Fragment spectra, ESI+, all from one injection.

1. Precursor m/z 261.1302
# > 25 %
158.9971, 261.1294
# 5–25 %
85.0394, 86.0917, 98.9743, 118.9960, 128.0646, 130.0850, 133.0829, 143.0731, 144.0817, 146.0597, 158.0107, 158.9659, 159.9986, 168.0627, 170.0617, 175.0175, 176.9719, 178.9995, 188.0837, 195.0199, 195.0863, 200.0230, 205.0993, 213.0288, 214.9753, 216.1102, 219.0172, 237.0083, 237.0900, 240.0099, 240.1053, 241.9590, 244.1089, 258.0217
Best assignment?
Small ions: 85.0394 C3H5N2O+. It comes off at 3.5 min.

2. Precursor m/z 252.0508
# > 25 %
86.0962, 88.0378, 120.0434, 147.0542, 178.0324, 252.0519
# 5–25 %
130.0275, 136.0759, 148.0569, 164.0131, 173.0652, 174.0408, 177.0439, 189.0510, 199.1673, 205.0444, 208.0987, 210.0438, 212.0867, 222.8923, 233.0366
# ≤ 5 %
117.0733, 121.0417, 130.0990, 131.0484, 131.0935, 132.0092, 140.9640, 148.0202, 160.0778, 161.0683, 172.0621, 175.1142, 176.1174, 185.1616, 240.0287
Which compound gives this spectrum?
Small ions: 88.0378 C3H6NO2+. It comes off at 3.6 min.

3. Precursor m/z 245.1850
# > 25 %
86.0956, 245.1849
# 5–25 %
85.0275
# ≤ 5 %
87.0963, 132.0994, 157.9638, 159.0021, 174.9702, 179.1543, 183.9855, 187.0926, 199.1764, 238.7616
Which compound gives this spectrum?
Ion C12H25N2O3+, likely [M+H]+ of C12H24N2O3; structure open. Class: Carboxylic acids and derivatives. A better scan would help confirm this. It comes off at 3.8 min.
Assigned peaks: m/z 245.1849 C12H25N2O3+ precursor; m/z 86.0956 C5H12N+; m/z 85.0275 C4H5O2+

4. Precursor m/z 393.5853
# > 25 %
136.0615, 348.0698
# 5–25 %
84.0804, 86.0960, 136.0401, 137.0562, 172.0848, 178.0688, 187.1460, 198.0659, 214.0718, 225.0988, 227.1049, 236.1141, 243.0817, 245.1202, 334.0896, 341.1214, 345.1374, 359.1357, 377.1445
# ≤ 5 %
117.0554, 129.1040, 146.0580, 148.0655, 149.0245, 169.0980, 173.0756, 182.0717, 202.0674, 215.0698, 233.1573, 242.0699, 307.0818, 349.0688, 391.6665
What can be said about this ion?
Small ions: 86.0960 C5H12N+, 84.0804 C5H10N+. It comes off at 3.7 min.

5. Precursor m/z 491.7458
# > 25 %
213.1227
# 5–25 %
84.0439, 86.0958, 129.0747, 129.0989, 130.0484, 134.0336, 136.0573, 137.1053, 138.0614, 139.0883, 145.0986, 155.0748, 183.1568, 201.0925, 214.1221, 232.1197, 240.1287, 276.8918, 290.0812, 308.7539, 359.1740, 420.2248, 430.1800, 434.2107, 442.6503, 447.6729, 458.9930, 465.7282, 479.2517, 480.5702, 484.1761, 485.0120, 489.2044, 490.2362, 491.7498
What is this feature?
Small ions: 86.0958 C5H12N+, 84.0439 C4H6NO+. It comes off at 3.8 min.

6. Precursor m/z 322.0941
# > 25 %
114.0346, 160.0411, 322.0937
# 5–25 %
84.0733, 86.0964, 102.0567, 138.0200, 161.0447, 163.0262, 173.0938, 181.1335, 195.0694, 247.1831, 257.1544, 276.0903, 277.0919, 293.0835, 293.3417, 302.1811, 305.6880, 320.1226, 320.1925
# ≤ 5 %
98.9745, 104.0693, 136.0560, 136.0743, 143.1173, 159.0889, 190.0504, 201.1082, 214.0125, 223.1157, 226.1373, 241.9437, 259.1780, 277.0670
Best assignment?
Mass differences fit C6H10O5 to 160.0411. Small ions: 104.0693 C4H10NO2+, 86.0964 C5H12N+. It comes off at 3.7 min.

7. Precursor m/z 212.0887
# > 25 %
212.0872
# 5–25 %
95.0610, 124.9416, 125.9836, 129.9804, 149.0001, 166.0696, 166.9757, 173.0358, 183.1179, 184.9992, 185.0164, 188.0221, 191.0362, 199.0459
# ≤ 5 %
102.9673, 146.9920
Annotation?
Best ion formula, uncertain: C8H15NNaO4+. Another ion of the same compound would help confirm this. It comes off at 3.6 min.

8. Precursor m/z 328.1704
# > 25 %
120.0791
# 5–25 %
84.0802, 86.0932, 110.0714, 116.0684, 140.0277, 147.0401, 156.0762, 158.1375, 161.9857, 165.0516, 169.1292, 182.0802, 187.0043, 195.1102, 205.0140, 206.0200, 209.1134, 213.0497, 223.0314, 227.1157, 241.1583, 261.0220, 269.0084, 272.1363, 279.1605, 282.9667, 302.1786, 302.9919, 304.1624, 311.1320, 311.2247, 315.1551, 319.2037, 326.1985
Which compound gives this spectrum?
Small ions: 116.0684 C5H10NO2+, 84.0802 C5H10N+. It comes off at 3.6 min.

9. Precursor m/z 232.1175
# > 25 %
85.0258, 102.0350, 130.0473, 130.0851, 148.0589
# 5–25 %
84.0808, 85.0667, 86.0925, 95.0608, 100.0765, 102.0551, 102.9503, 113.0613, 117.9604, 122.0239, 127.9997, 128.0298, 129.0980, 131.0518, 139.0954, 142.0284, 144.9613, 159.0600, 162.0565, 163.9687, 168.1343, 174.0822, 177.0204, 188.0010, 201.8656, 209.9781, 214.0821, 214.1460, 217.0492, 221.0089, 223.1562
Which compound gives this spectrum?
Ion C10H18NO5+, likely [M+H]+ of C10H17NO5; structure open. It comes off at 3.5 min.

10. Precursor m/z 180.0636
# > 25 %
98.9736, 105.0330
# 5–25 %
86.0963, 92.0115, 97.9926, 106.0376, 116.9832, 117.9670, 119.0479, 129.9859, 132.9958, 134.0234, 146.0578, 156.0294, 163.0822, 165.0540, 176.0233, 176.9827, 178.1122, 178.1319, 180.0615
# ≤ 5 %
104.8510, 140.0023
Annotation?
Ion formula C9H10NO3+; adduct and structure open. A better scan would help confirm this. It comes off at 3.3 min.
Assigned peaks: m/z 134.0234 C7H4NO2+; m/z 119.0479 C8H7O+; m/z 105.0330 C7H5O+

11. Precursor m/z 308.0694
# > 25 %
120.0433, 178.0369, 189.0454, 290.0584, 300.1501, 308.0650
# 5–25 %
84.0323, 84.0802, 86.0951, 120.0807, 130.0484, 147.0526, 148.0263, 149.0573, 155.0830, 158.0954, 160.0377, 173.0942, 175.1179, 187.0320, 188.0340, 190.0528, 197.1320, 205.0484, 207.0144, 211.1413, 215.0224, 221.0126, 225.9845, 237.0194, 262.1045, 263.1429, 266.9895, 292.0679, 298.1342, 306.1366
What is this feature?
Mass differences fit H2O to 290.0584. Tentative formulas, best first: C13H14N3O4S+ (78% of fragment height). The first would be C13H13N3O4S as [M+H]+. Under C13H14N3O4S+: main product ions: 290.0584 C13H12N3O3S+, 237.0194 C11H9O4S+, 205.0484 C11H9O4+, 189.0454 C10H9N2S+, 188.0340 C10H6NO3+, 187.0320 C10H7N2S+, 173.0942 C12H13O+, 160.0377 C9H6NO2+, 158.0954 C11H12N+, 130.0484 C5H8NO3+, 120.0807 C8H10N+, 120.0433 C7H6NO+, 84.0802 C5H10N+. It comes off at 3.8 min.

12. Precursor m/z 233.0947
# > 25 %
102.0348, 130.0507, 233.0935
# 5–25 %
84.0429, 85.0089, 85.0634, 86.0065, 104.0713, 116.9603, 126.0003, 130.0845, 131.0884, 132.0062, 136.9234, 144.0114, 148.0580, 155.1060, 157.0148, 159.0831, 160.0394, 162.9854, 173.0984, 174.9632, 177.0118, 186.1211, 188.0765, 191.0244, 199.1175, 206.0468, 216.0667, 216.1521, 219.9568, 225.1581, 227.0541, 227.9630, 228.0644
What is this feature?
Mass differences fit NH3 to 216.0667. It comes off at 3.5 min.

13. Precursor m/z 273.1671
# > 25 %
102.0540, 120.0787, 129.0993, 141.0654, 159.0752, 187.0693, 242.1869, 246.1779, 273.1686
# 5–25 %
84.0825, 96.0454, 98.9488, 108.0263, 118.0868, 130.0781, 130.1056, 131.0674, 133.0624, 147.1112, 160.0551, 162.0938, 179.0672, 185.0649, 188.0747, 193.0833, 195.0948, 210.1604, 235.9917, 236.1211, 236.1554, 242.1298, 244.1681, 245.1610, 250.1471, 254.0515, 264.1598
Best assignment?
No confident match or formula. It comes off at 3.7 min.

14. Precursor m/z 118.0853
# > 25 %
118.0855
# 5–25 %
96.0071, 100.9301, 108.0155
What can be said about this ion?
Best ion formula, uncertain: C5H12NO2+. It comes off at 3.6 min.

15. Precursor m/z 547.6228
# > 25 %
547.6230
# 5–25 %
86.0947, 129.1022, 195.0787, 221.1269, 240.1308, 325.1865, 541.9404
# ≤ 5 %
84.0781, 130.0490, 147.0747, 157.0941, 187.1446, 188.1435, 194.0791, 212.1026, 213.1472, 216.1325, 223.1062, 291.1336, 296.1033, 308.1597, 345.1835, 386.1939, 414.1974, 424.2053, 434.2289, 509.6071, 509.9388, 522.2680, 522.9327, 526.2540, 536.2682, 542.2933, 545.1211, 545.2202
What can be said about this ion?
Small ions: 147.0747 C5H11N2O3+, 130.0490 C5H8NO3+, 129.1022 C6H13N2O+, 86.0947 C5H12N+. It comes off at 3.8 min.

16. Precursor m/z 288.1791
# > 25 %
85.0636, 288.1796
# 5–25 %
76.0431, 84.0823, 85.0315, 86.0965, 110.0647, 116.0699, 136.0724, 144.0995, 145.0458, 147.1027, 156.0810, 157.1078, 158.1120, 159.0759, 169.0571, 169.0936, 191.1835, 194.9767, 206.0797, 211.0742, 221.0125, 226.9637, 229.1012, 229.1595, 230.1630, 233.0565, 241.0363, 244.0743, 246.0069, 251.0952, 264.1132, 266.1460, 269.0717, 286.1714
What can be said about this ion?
Best ion formula, uncertain: C14H26NO5+. A better scan would help confirm this. It comes off at 3.5 min.

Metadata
Species: Mus musculus
Instrument: maXis
Study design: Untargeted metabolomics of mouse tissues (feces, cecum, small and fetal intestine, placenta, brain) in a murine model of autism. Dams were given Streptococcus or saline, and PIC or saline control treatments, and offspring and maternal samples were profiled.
Project: CalTech murine model autism study
Tags: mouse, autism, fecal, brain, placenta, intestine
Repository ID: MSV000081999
